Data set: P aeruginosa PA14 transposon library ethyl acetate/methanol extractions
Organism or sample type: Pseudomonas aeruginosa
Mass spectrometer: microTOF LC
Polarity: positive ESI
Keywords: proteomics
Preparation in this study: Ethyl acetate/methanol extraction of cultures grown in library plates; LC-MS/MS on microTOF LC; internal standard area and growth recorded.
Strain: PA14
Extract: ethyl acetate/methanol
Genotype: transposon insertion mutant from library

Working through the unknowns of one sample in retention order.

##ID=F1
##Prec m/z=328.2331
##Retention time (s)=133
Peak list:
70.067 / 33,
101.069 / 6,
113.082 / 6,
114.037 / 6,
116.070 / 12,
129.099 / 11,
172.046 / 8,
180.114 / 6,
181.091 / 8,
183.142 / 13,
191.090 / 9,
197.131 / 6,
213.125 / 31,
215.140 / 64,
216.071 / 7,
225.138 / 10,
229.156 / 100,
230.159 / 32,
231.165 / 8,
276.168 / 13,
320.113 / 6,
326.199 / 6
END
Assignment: Ion formula probably C14H34NO7+. The call may need more than this one scan. Much of the strong signal is not assigned to this ion.

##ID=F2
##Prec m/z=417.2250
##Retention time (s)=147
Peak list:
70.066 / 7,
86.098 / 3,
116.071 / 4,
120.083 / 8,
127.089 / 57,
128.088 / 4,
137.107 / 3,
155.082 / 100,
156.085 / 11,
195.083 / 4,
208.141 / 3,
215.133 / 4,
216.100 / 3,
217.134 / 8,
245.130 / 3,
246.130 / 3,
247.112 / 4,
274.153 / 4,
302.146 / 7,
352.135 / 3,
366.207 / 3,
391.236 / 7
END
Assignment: Ion formula probably C22H34NaO6+. The call may need more than this one scan.

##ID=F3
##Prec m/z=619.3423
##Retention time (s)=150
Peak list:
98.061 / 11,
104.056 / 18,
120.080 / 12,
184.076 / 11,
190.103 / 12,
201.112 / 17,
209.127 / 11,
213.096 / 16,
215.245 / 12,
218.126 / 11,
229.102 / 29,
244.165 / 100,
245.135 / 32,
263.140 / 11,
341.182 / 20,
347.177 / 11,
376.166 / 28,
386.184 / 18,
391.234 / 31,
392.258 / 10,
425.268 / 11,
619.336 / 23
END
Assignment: Ion formula probably C30H47N6O8+. The call may need more than this one scan.
Assigned peaks: 376.166 C17H22N5O5+; 244.165 C11H22N3O3+; 218.126 C7H16N5O3+; 184.076 C12H10NO+; 120.080 C8H10N+; 98.061 C5H8NO+
